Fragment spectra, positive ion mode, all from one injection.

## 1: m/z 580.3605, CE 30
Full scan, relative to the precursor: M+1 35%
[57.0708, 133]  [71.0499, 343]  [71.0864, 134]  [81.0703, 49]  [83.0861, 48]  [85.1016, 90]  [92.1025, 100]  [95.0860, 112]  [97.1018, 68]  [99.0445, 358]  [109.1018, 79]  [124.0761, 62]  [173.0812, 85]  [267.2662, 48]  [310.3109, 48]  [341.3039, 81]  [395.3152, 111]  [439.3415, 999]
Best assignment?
Ion formula C28H55NO9P+; adduct and structure open. Retention 122 s.

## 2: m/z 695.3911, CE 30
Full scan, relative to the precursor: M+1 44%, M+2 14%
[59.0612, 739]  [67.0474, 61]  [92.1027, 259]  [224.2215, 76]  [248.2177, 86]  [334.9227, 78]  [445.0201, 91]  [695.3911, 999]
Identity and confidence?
Ion formula C39H60KO8+; adduct and structure open. This ion alone may not settle the call. Retention 122 s.

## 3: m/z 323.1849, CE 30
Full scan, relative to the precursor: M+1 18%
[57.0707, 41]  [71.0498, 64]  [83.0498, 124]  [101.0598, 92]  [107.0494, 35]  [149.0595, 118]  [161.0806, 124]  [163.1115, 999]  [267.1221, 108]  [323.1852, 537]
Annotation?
Best ion formula, uncertain: C18H27O5+. Confidence 0.60. Retention 123 s.
Chance of each structure for C18H26O5 [M+H]+: CC(C)(C)c1cc(CCC(=O)OCC2(CO)COC2)ccc1O (in silico) 0.14; other 0.86
Peak assignments: 57.0707 C4H9+; 71.0498 C4H7O+; 83.0498 C5H7O+; 101.0598 C5H9O2+; 149.0595 C9H9O2+ loss of C9H18O3; 161.0806 C7H13O4+ loss of C11H14O; 163.1115 C11H15O+ loss of C7H12O4; 323.1852 C18H27O5+ precursor

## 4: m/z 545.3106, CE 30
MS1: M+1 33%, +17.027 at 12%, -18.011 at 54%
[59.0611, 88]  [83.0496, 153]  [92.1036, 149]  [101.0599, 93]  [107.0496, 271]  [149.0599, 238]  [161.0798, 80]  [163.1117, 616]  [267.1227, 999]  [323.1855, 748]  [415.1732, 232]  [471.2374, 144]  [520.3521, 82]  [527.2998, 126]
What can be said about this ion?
Likely CC(C)(C)c1cc(CCC(=O)OCC(CO)(CO)COC(=O)CCc2ccc(O)c(C(C)(C)C)c2)ccc1O (C31H44O8, [M+H]+). Class: Benzene and substituted derivatives. Confidence 0.72. Retention 123 s.
Chance of each structure for C31H44O8 [M+H]+: CC(C)(C)c1cc(CCC(=O)OCC(CO)(CO)COC(=O)CCc2ccc(O)c(C(C)(C)C)c2)ccc1O 0.72; other 0.28
Peak assignments: 83.0496 C5H7O+; 101.0599 C5H9O2+; 107.0496 C7H7O+ hydroxybenzyl; 149.0599 C9H9O2+; 163.1117 C11H15O+ from *Cc1ccc(O)c(C(C)(C)C)c1; 267.1227 C14H19O5+; 323.1855 C18H27O5+ from *CC(CO)(CO)COC(=O)CCc1ccc(O)c(C(C)(C)C)c1

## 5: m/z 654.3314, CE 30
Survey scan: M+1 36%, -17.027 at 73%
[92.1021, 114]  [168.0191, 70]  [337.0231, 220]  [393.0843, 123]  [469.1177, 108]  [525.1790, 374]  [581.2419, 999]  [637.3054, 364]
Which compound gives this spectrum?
Best ion formula, uncertain: C33H54NO8P2+. Retention 124 s.

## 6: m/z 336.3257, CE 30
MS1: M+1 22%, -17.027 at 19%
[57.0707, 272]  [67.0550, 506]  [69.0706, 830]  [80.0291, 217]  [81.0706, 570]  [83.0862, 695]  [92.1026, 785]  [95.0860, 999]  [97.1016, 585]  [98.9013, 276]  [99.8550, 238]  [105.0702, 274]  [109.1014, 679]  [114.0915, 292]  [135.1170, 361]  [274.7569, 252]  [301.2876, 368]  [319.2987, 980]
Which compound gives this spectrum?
Best ion formula, uncertain: C22H42NO+. Confidence 0.80. Retention 124 s.
Peak assignments: 57.0707 C4H9+; 67.0550 C5H7+; 69.0706 C5H9+; 81.0706 C6H9+; 83.0862 C6H11+; 95.0860 C7H11+; 97.1016 C7H13+; 105.0702 C8H9+; 109.1014 C8H13+; 114.0915 C6H12NO+; 135.1170 C10H15+

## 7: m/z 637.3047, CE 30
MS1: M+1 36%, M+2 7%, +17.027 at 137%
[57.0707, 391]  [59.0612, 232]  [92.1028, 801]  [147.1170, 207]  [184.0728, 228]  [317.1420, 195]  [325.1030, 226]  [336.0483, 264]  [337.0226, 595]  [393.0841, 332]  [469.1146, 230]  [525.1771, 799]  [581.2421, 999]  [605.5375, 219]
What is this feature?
Best ion formula, uncertain: C33H51O8P2+. Retention 124 s.

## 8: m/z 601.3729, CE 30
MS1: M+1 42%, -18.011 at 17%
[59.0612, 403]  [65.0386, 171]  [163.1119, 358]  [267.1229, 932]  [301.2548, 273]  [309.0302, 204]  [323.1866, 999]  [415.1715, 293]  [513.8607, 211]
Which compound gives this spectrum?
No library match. No formula scored well. Low-mass fragments fit 163.1119 C11H15O+, 65.0386 C5H5+. Retention 124 s.

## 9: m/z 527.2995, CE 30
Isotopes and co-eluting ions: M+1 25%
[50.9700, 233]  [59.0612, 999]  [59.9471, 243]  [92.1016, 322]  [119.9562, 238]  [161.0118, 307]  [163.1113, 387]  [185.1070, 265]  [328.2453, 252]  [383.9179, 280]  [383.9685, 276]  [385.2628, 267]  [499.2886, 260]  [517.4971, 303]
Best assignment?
Best ion formula, uncertain: C31H43O7+. This ion alone may not settle the call. Much of the strong signal is not assigned to this ion. Retention 125 s.

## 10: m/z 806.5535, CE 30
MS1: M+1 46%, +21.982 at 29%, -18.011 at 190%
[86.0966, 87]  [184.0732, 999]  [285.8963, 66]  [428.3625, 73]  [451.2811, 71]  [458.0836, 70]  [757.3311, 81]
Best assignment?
Best ion formula, uncertain: C42H81NO11P+. Confidence 0.68. Retention 127 s.
Peak assignments: 86.0966 C5H12N+; 184.0732 C5H15NO4P+

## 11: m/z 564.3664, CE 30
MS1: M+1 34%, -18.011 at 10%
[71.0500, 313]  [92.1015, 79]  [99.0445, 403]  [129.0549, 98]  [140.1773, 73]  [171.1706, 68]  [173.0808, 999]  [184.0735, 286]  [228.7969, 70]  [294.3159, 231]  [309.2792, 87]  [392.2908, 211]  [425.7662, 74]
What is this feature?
Best ion formula, uncertain: C28H55NO8P+. Retention 128 s.
Peak assignments: 71.0500 C4H7O+; 99.0445 C5H7O2+; 129.0549 C6H9O3+; 173.0808 C8H13O4+; 184.0735 C5H15NO4P+; 294.3159 C20H40N+; 309.2792 C20H37O2+

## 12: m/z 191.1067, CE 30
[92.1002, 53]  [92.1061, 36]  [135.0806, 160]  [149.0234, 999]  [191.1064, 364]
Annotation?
Ion formula C12H15O2+; adduct and structure open. This ion alone may not settle the call. Much of the strong signal is not assigned to this ion. The spectrum may be mixed. Retention 128 s.

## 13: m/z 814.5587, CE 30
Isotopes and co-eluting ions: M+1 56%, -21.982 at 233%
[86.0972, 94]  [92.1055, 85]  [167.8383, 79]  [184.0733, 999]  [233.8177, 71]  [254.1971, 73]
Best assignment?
Best ion formula, uncertain: C44H81NO10P+. Confidence 0.80. Retention 128 s.
Chance of each structure: p-isopgf2-pc, CCCCCCCCCCCCCCCC(=O)OCC(COP(=O)([O-])OCC[N+](C)(C)C)OC(=O)CCCC=CCC1C(O)CC(O)C1C=CC(O)CCCCC as [M+H-H2O]+ 0.17; CCC=CCC(O)C=CC1C2CC(OO2)C1CC=CCCCC(=O)OC(COCCCCCCCCCCCCCCCC)COP(=O)([O-])OCC[N+](C)(C)C as [M+H]+ 0.05; CCCCCCCCCCCCCCC=COCC(COP(=O)([O-])OCC[N+](C)(C)C)OC(=O)CCCC=CCC1C(O)CC(=O)C1C=CC(O)CCCCC as [M+H]+ 0.05; other 0.73
Peak assignments: 86.0972 C5H12N+; 184.0733 C5H15NO4P+

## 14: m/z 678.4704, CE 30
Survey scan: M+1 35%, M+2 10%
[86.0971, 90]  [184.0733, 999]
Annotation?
Best ion formula, uncertain: C35H69NO9P+. Confidence 0.88. Retention 129 s.
Peak assignments: 86.0971 C5H12N+; 184.0733 C5H15NO4P+

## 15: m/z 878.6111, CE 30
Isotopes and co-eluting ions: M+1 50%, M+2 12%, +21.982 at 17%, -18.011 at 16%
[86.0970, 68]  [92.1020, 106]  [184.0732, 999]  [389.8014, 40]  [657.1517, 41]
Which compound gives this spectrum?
Best ion formula, uncertain: C46H89NO12P+. This scan alone may not settle the call. Confidence 0.72. Retention 129 s.
Chance of each structure for C46H90NO13P [M+H-H2O]+: CCCCCCCCCCCCCCCC(=O)OCC(COC1OC(COP(=O)([O-])OCC[N+](C)(C)C)C(O)C(O)C1O)OC(=O)CCCCCCCCCCCCCCC 0.26; other 0.74
Peak assignments: 86.0970 C5H12N+; 184.0732 C5H15NO4P+

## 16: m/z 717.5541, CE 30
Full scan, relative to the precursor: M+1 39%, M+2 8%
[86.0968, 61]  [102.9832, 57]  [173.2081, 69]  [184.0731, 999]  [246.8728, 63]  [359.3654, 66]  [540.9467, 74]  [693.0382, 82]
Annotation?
Ion C39H78N2O7P+, likely [M+H]+ of C39H77N2O7P; structure open. Confidence 0.72. Retention 129 s.
Peak assignments: 86.0968 C5H12N+; 184.0731 C5H15NO4P+; 359.3654 C21H47N2O2+

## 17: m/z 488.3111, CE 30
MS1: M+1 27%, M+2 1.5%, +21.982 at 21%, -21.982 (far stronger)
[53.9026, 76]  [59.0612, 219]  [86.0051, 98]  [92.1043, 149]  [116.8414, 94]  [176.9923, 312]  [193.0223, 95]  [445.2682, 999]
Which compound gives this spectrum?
Ion formula C23H48NNaO6P+; adduct and structure open. This scan alone may not settle the call. Retention 130 s.

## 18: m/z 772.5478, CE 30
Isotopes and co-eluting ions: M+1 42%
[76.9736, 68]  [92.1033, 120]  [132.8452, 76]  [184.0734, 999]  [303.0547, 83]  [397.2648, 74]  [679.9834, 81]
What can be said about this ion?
Likely the lipid PC 34:3;O (C42H78NO9P, [M+H]+). Confidence 0.80. Retention 131 s.
Peak assignments: 184.0734 C5H15NO4P+

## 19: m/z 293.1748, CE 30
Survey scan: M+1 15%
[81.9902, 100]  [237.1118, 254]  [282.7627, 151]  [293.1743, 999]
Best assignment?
Best ion formula, uncertain: C17H25O4+. Retention 131 s.

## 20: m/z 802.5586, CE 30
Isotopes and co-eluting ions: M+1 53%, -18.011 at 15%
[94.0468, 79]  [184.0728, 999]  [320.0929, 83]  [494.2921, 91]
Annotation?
Best ion formula, uncertain: C43H81NO10P+. Confidence 0.57. Retention 132 s.
Peak assignments: 184.0728 C9H12O4+•

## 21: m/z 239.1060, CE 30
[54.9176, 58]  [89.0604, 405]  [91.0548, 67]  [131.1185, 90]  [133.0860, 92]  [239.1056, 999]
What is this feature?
Best ion formula, uncertain: C8H19N2O4S+. Confidence 0.50. The spectrum may be mixed. Retention 132 s.
Chance of each structure for C8H18N2O4S [M+H]+: [hexyl(methyl)sulfamoyl]carbamic acid, CCCCCCN(C)S(=O)(=O)NC(=O)O 0.12; other 0.88
Peak assignments: 89.0604 C4H9O2+ loss of C4H10N2O2S; 91.0548 C7H7+ loss of CH12N2O4S; 131.1185 C6H15N2O+ loss of C2H4O3S; 133.0860 C6H13O3+ loss of C2H6N2OS; 239.1056 C8H19N2O4S+ precursor

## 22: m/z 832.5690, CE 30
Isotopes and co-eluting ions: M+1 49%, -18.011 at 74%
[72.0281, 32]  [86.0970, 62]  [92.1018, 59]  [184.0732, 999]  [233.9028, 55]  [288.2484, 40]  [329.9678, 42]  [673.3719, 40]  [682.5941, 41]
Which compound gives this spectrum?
Ion C44H83NO11P+, likely [M+H]+ of C44H82NO11P; structure open. Confidence 0.71. Retention 133 s.
Chance of each structure for C44H82NO11P [M+H]+: p-isopgf2-pc, CCCCCCCCCCCCCCCC(=O)OCC(COP(=O)([O-])OCC[N+](C)(C)C)OC(=O)CCCC=CCC1C(O)CC(O)C1C=CC(O)CCCCC 0.16; other 0.84
Peak assignments: 86.0970 C5H12N+; 184.0732 C5H15NO4P+; 682.5941 C41H81NO4P+ loss of C3H2O7

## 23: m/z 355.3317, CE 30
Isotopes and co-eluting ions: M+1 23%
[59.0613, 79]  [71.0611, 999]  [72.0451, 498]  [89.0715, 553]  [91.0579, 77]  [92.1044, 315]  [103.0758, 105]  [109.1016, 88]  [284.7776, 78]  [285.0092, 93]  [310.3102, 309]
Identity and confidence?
Ion C21H43N2O2+, likely [M+H]+ of C21H42N2O2; structure open. Confidence 0.78. Retention 133 s.
Peak assignments: 59.0613 C2H7N2+; 71.0611 C3H7N2+; 72.0451 C3H6NO+; 89.0715 C3H9N2O+; 103.0758 C5H11O2+; 109.1016 C8H13+

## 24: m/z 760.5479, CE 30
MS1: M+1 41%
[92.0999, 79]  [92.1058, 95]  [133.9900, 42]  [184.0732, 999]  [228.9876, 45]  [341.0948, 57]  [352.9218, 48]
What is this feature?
Best ion formula, uncertain: C41H79NO9P+. Retention 133 s.
Peak assignments: 184.0732 C5H15NO4P+

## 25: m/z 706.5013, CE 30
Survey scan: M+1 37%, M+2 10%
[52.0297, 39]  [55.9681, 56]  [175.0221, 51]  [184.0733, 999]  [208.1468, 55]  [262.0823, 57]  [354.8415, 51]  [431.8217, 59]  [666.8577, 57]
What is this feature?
Likely the lipid PS O-31:1 (C37H72NO9P, [M+H]+). This scan alone may not settle the call. Confidence 0.76. Retention 133 s.
Peak assignments: 184.0733 C5H15NO4P+

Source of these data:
Organism or sample type: Homo sapiens
Instrument: Thermo Q Exactive Orbitrap
Run details: material: cultured CD34+-derived reticulocytes; extract: MeOH:MeCN:H2O (5:3:2); method: lipidomics, positive mode
Project: Complete absence of GLUT1 does not impair human terminal erythroid differentiation
Accession: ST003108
